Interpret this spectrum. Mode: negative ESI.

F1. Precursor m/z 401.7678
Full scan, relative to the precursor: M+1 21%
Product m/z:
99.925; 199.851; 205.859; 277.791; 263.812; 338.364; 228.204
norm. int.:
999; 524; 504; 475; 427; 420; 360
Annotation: Likely inorganic or metal-containing ion. Confidence 0.65. Retention time: 1.0 min. CE 40.

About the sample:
Organism: Edwardsiella tarda
Mass spectrometer: Agilent 6470A
Sample: time: 5 h; treatment: exogenous L-arginine; medium: M9 minimal medium; material: Bacterial cells; strain: ATCC 15947; chromatography: Normal phase; Agilent ZORBAX Eclipse Plus C18 (100 x 2.1 mm, 3.5 µm)
Title: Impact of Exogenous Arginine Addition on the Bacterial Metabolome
